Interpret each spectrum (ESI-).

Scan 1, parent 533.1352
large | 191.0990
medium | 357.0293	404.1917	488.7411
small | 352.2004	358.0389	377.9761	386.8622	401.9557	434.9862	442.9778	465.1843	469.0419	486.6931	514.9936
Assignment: Best ion formula, uncertain: C18H29O18-. This scan alone may not settle the call. Much of the strong signal is not assigned to this ion. The spectrum may be mixed. tR 18.8 min. CE 35.

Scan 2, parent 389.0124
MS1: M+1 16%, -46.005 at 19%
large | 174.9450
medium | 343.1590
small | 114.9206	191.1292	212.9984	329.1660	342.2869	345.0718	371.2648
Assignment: Formula candidates: C15H15Cl2N2O4S- (40% of fragment height). tR 19.0 min. CE 35.

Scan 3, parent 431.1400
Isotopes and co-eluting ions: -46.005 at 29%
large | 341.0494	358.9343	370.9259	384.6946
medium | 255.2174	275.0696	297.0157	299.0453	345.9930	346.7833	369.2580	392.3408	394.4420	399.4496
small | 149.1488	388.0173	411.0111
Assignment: Best ion formula, uncertain: C20H21ClFN6O2-. Much of the strong signal is not assigned to this ion. tR 20.1 min. CE 35.

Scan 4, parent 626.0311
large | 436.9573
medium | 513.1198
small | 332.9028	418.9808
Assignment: Reads as inorganic or metal-containing ion. Confidence 0.65. tR 21.0 min. CE 35.

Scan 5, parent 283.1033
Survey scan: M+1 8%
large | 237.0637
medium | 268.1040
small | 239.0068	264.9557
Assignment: Formula candidates: C11H15N4O5- (50% of fragment height). tR 21.5 min. CE 35.

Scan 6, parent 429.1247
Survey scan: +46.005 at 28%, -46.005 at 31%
large | 383.1199 [C14H23O12-]
medium | 341.2188
small | 384.9048	410.9461
Assignment: Best ion formula, uncertain: C15H25O14-. Confidence 0.65. tR 21.6 min. CE 35.

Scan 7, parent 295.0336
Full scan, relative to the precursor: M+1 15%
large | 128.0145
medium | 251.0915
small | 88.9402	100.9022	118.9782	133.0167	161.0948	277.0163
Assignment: Formula candidates: C8H12N2O8P- (55% of fragment height). tR 22.1 min. CE 35.

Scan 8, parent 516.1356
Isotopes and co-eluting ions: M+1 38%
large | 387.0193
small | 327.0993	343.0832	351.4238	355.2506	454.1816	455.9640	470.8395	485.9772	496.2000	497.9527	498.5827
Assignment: Formula candidates: C21H26NO14- (33% of fragment height). If right, neutral C21H27NO14, [M-H]-. tR 22.2 min. CE 35.

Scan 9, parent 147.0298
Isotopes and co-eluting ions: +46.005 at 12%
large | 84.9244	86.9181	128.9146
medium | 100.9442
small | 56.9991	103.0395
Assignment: Best ion formula, uncertain: C5H7O5-. Much of the strong signal is not assigned to this ion. tR 23.9 min. CE 35.

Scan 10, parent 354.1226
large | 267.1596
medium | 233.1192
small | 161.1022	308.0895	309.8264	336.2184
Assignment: Formula candidates: C16H21ClN3O4- (51% of fragment height). tR 24.6 min. CE 35.

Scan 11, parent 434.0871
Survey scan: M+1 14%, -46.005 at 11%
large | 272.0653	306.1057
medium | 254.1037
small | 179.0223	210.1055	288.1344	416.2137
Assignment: Formula candidates: C15H20N3O10S- (74% of fragment height). tR 25.2 min. CE 35.

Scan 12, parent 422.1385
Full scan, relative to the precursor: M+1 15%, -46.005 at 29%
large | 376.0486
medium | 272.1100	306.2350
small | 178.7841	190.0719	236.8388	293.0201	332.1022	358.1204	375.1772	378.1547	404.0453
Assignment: Composition C17H25O12-; not identified further. What was isolated is the M+1 isotope of that ion. tR 26.3 min. CE 35.

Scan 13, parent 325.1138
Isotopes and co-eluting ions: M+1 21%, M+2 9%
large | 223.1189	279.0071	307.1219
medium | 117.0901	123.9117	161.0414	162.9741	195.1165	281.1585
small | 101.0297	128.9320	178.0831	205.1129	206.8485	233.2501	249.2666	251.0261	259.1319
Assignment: Best ion formula, uncertain: C12H21O10-. Much of the strong signal is not assigned to this ion. tR 26.6 min. CE 35.

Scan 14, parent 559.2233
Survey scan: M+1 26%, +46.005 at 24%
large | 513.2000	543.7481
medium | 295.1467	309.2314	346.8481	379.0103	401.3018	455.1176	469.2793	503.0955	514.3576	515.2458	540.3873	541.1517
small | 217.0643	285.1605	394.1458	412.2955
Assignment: Best ion formula, uncertain: C22H39O16-. Another ion of the same compound would help confirm this. Much of the strong signal is not assigned to this ion. tR 26.8 min. CE 35.

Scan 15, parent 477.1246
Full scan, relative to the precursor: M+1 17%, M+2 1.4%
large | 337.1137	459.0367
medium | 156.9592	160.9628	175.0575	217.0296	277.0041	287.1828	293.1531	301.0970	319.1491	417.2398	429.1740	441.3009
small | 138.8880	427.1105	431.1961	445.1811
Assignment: Best ion formula, uncertain: C19H25O14-. Much of the strong signal is not assigned to this ion. tR 27.2 min. CE 35.

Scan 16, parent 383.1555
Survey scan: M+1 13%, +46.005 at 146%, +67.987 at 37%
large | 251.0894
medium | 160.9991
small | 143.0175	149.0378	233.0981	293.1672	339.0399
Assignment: Best ion formula, uncertain: C15H27O11-. This scan alone may not settle the call. Much of the strong signal is not assigned to this ion. tR 27.2 min. CE 35.

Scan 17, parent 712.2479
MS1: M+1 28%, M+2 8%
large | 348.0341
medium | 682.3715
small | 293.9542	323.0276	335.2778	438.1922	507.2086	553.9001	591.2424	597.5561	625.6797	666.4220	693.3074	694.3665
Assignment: Tentatively Kynostatin-272, CSCC(NC(=O)COc1cccc2cnccc12)C(=O)NC(Cc1ccccc1)C(O)C(=O)N1CSCC1C(=O)NC(C)(C)C (C33H41N5O6S2, [M+HCOO]-). Confidence 0.69. tR 27.8 min. CE 35.
Structure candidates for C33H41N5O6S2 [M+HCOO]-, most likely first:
Kynostatin-272, CSCC(NC(=O)COc1cccc2cnccc12)C(=O)NC(Cc1ccccc1)C(O)C(=O)N1CSCC1C(=O)NC(C)(C)C: 0.69
other: 0.31

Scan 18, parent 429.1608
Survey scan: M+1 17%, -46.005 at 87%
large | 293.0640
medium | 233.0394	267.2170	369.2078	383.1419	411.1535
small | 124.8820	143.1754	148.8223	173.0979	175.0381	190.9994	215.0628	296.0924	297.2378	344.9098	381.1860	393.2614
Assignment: No annotation. tR 28.0 min. CE 35.

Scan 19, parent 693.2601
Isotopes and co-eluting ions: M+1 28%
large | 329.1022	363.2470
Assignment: Formula candidates: C24H46N4O17P- (82% of fragment height). tR 31.5 min. CE 35.

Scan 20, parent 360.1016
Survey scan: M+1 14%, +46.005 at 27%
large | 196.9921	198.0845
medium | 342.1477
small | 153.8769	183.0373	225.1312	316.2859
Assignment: Composition C15H19O10-; not identified further. What was isolated is the M+1 isotope of that ion. tR 33.1 min. CE 35.

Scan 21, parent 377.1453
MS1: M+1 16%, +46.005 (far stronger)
large | 215.0922 [C10H15O5-]
medium | 141.0271	359.1725
small | 122.9633	153.0592	171.1358	179.0592	197.0588
Assignment: Best ion formula, uncertain: C16H25O10-. Confidence 0.59. tR 33.6 min. CE 35.

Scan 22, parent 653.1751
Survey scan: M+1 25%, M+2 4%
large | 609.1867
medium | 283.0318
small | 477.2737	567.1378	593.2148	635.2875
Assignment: Mass differences fit CO2 to 609.1867. Formula candidates: C39H29N2O6S- (69% of fragment height). tR 34.8 min. CE 35.

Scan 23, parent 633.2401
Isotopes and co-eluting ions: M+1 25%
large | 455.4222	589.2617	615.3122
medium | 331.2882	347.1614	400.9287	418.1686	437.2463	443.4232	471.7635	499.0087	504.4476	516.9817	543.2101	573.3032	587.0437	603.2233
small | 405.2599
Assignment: Best ion formula, uncertain: C28H41O16-. This scan alone may not settle the call. Much of the strong signal is not assigned to this ion. tR 35.2 min. CE 35.

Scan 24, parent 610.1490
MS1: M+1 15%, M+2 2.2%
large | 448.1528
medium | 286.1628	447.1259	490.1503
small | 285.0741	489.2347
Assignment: Composition C27H29O16-; not identified further. What was isolated is the M+1 isotope of that ion. Confidence 0.95. tR 36.8 min. CE 35.

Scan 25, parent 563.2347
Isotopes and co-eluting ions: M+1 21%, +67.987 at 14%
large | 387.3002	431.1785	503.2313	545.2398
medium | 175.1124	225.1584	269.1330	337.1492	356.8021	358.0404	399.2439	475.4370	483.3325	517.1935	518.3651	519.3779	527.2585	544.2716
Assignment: Mass differences fit HCl to 527.2585, C2H6O to 517.1935. tR 39.4 min. CE 35.

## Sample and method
Listed for the study as a whole: Petroselinum crispum, blank sample
MS platform: LTQ-FT (Thermo Fisher Scientific)
Sample: treatment: greenhouse grown; tissue: shoot; cultivar: Paramount; organism: Petroselinum crispum
Project: LC-MS analysis of parsley
